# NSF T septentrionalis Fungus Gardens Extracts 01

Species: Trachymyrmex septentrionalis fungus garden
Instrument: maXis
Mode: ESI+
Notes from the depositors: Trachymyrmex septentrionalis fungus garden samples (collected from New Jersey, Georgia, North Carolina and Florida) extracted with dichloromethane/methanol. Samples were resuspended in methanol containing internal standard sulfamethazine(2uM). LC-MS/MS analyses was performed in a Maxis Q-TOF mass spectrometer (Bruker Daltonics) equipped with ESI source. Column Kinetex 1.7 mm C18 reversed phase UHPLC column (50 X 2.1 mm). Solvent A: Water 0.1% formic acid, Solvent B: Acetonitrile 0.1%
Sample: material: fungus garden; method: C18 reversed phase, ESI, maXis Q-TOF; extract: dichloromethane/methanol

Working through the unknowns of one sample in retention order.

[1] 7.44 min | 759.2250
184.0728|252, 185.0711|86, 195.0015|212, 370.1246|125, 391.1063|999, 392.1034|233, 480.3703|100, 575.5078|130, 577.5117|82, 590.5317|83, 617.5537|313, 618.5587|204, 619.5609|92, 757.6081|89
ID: Ion formula probably C42H42NaO8P2+. Another ion of the same compound would help confirm this. (p = 0.83).
Peaks:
  184.0728 C9H12O4+•

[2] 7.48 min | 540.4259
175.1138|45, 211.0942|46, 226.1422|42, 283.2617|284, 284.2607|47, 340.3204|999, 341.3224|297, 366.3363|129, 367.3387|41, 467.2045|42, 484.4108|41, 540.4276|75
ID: Ion C31H58NO6+, likely [M+H]+ of C31H57NO6; structure open. Class: Fatty Acyls. (p = 0.77).
Peaks:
  283.2617 C18H35O2+
  340.3204 C21H42NO2+
  366.3363 C23H44NO2+
  540.4276 C31H58NO6+ precursor
Structure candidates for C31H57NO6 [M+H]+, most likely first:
  0.23 CCCCCCCCCCCCCCCC(=O)OCCN1C(C)(C)CC(OC(=O)CCC(=O)O)CC1(C)C (in silico)
  0.77 other

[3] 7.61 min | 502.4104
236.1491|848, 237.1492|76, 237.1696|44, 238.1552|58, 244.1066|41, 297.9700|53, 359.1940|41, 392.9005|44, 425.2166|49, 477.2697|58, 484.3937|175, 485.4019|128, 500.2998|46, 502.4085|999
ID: Ion formula probably C28H56NO6+. (p = 0.82).
Peaks:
  236.1491 C10H22NO5+
  237.1492 C14H21O3+
  237.1696 C11H25O5+
  502.4085 C28H56NO6+ precursor

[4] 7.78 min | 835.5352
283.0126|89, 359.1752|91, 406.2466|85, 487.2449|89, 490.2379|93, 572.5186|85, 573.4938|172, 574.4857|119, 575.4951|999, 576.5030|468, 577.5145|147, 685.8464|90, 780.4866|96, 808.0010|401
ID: Probably PI 34:2, C43H79O13P, as [M+H]+. This scan alone may not settle the call. (p = 0.76).
Peaks:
  359.1752 C21H28O3P+
  487.2449 C24H40O8P+

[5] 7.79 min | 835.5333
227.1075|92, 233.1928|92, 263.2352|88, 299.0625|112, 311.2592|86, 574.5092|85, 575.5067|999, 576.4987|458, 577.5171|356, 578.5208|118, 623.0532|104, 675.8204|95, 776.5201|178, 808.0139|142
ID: Ion formula probably C43H80O13P+. This scan alone may not settle the call.

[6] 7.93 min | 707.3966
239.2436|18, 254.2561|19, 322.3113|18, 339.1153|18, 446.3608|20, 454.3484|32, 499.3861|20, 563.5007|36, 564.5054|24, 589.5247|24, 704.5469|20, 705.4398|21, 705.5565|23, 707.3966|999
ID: Ion formula probably C36H60NaO12+. This scan alone may not settle the call.

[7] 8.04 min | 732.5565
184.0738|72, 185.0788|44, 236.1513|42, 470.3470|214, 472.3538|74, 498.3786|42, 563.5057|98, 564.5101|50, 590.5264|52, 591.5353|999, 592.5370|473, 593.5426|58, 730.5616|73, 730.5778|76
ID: Ion formula probably C40H79NO8P+. Class: Glycerophospholipids. This scan alone may not settle the call. (p = 0.77).
Peaks:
  184.0738 C5H15NO4P+
  472.3538 C26H51NO4P+
  564.5101 C32H71NO4P+
  590.5264 C34H73NO4P+
  591.5353 C38H71O4+

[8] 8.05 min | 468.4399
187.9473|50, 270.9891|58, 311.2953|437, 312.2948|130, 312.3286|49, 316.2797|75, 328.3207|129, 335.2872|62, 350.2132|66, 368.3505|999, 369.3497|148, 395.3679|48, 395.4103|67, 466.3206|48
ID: Tentatively CCCCCCCCCCCCCCCCCC(=O)OCCN1C(C)(C)CC(O)CC1(C)C or a related isomer (C29H57NO3, [M+H]+). Class: Fatty Acyls. This scan alone may not settle the call. (p = 0.70).
Peaks:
  311.2953 C20H39O2+
  328.3207 C20H42NO2+
  368.3505 C23H46NO2+
  369.3497 C27H45+ loss of C2H13NO3
Structure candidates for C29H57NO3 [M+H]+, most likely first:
  0.70 CCCCCCCCCCCCCCCCCC(=O)OCCN1C(C)(C)CC(O)CC1(C)C
  0.30 other

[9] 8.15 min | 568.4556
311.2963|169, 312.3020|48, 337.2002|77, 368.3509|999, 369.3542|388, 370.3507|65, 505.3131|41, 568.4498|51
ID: Ion formula probably C33H62NO6+. This scan alone may not settle the call. (p = 0.78).
Peaks:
  368.3509 C23H46NO2+

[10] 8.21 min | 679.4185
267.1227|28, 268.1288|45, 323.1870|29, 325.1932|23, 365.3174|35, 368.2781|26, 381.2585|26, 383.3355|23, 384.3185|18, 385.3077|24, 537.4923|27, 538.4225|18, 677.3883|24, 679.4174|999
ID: Ion formula C39H60NaO8+; adduct and structure open. Another ion of the same compound would help confirm this.

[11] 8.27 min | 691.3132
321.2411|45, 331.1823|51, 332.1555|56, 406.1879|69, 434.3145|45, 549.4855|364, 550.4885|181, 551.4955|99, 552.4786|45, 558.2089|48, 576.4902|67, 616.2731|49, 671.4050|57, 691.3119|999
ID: Ion formula probably C34H54NaO9P2+. Another ion of the same compound would help confirm this.

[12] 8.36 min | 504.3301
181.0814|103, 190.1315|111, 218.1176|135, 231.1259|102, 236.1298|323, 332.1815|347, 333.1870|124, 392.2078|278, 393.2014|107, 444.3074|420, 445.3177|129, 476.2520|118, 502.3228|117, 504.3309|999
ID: Ion formula C27H47NNaO6+; adduct and structure open. This scan alone may not settle the call.

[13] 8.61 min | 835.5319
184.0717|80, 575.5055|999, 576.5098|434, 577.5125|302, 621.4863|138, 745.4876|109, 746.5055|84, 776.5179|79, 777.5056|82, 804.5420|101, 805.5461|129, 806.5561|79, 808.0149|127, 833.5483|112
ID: Ion C43H80O13P+, likely [M+H]+ of C43H79O13P; structure open. Class: Glycerophospholipids. (p = 0.81).
Peaks:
  575.5055 C37H67O4+

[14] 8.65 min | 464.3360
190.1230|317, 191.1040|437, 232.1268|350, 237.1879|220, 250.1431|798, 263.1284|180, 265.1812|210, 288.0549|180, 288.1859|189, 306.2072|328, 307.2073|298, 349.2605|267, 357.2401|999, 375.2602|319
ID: Ion formula probably C27H46NO5+. Some main peaks are unassigned, so the spectrum may be mixed.

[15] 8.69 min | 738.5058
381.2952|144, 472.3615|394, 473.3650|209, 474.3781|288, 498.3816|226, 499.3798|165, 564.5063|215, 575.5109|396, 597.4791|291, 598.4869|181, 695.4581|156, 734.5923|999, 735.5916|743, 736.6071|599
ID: Ion formula probably C41H73NO8P+. This scan alone may not settle the call.

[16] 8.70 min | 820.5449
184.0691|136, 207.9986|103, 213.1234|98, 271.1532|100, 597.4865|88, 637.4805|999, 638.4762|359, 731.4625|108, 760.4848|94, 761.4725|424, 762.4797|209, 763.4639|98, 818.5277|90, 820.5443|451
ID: Ion C44H80NNaO9P+, likely [M+Na]+ of C44H80NO9P; structure open. Class: Glycerophospholipids. (p = 0.74).
Peaks:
  207.9986 C3H8NNaO6P+
  271.1532 C14H23O5+
  731.4625 C40H69NaO8P+ loss of C4H11NO
  760.4848 C41H72NNaO8P+ loss of C3H8O
  761.4725 C41H71NaO9P+ loss of C3H9N
  762.4797 C41H72NaO9P+•
  820.5443 C44H80NNaO9P+ precursor

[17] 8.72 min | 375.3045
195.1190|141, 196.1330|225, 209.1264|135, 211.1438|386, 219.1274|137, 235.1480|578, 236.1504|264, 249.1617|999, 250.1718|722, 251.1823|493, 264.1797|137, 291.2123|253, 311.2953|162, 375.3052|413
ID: Ion formula probably C28H39+. This scan alone may not settle the call. Some main peaks are unassigned, so the spectrum may be mixed.

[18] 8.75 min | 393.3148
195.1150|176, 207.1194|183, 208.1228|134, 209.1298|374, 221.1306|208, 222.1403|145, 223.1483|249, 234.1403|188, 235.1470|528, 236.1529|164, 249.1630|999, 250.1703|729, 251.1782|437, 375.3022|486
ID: Ion formula probably C28H41O+. (p = 0.86).
Peaks:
  222.1403 C17H18+•
  223.1483 C17H19+
  234.1403 C18H18+•
  235.1470 C18H19+
  249.1630 C19H21+
  250.1703 C19H22+•
  251.1782 C19H23+

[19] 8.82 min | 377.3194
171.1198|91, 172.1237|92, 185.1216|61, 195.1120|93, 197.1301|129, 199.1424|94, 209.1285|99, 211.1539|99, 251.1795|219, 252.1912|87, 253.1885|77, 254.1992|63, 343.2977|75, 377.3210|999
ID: Ion formula probably C28H41+. This scan alone may not settle the call.

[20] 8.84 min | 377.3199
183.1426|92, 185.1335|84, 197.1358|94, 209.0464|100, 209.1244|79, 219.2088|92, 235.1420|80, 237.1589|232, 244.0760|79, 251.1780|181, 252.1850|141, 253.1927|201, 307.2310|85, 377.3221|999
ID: Ion formula probably C28H41+. This scan alone may not settle the call.

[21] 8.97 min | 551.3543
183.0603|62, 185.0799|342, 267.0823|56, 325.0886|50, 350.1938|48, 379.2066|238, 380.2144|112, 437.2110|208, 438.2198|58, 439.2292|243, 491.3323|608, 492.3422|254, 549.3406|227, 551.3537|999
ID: Ion formula probably C29H52NaO8+. This scan alone may not settle the call. (p = 0.80).
Peaks:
  185.0799 C9H13O4+
  325.0886 C13H18NaO8+
  439.2292 C21H36NaO8+
  491.3323 C27H48NaO6+ loss of C2H4O2
  551.3537 C29H52NaO8+ precursor

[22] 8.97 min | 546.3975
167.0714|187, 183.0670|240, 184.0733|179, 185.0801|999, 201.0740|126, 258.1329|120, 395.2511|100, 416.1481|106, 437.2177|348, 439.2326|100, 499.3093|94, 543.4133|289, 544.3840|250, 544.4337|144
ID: Ion formula probably C29H56NO8+. Another ion of the same compound would help confirm this. (p = 0.54).
Peaks:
  183.0670 C12H9NO+•
  184.0733 C9H12O4+•
  185.0801 C9H13O4+
  258.1329 C12H20NO5+

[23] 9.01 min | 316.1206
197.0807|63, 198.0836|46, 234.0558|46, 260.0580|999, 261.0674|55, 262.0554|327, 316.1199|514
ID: Likely Bumetrizole, Cc1cc(-n2nc3ccc(Cl)cc3n2)c(O)c(C(C)(C)C)c1 (C17H18ClN3O, [M+H]+). Class: Azoles. This scan alone may not settle the call. (p = 0.81).
Peaks:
  260.0580 C13H11ClN3O+ from *c1cc(C)cc(-n2nc3ccc(Cl)cc3n2)c1O
  316.1199 C17H19ClN3O+ precursor
Structure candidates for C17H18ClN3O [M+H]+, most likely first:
  0.81 Bumetrizole, Cc1cc(-n2nc3ccc(Cl)cc3n2)c(O)c(C(C)(C)C)c1
  0.19 other

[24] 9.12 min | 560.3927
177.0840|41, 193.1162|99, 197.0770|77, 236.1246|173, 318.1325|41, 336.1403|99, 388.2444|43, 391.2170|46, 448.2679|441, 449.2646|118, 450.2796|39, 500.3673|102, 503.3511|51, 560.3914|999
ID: Ion C31H55NNaO6+, likely [M+Na]+ of C31H55NO6; structure open. This scan alone may not settle the call. (p = 0.78).
Peaks:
  236.1246 C11H19NNaO3+
  336.1403 C15H23NNaO6+
  388.2444 C21H35NNaO4+
  448.2679 C23H39NNaO6+
  560.3914 C31H55NNaO6+ precursor

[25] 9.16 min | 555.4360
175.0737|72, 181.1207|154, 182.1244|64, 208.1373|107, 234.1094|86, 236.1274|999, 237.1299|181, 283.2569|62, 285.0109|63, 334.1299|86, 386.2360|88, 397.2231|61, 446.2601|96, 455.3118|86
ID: Ion C31H59N2O6+, likely [M+NH4]+ of C31H55NO6; structure open. Another ion of the same compound would help confirm this. (p = 0.78).
Peaks:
  236.1274 C13H18NO3+
  455.3118 C24H43N2O6+

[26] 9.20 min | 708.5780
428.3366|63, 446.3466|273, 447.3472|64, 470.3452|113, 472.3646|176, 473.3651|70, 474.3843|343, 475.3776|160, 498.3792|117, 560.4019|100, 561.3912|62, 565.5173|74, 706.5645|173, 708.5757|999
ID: Ion formula probably C42H78NO7+.

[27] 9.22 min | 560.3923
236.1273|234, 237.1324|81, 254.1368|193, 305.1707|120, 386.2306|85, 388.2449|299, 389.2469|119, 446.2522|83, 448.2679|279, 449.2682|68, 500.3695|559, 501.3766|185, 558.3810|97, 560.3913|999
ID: Ion C31H55NNaO6+, likely [M+Na]+ of C31H55NO6; structure open. (p = 0.82).
Peaks:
  236.1273 C13H18NO3+
  254.1368 C11H21NNaO4+
  305.1707 C16H26NaO4+
  386.2306 C21H33NNaO4+
  388.2449 C21H35NNaO4+
  446.2522 C23H37NNaO6+
  448.2679 C23H39NNaO6+
  500.3695 C29H51NNaO4+ loss of C2H4O2
  501.3766 C29H52NNaO4+•
  560.3913 C31H55NNaO6+ precursor

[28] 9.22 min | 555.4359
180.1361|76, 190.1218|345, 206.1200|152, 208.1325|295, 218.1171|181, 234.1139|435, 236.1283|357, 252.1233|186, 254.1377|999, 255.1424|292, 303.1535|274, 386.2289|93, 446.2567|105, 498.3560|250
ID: Ion C31H59N2O6+, likely [M+NH4]+ of C31H55NO6; structure open. Another ion of the same compound would help confirm this. (p = 0.78).
Peaks:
  190.1218 C12H16NO+
  208.1325 C12H18NO2+
  218.1171 C13H16NO2+
  236.1283 C13H18NO3+
  252.1233 C13H18NO4+
  254.1377 C13H20NO4+
  303.1535 C13H23N2O6+

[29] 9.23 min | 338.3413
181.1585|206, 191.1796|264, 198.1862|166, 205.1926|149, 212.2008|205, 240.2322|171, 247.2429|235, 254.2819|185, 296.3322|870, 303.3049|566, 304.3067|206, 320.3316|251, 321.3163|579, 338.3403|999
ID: A weak lead: FA 22:1 amide, C22H43NO, [M+H]+. (p = 0.66).
Peaks:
  181.1585 C12H21O+
  212.2008 C13H26NO+
  240.2322 C15H30NO+ loss of C7H14
  296.3322 C20H42N+ loss of C2H2O
  303.3049 C22H39+ loss of H2O + NH3
  320.3316 C22H42N+ loss of H2O
  321.3163 C22H41O+ loss of NH3
  338.3403 C22H44NO+ precursor
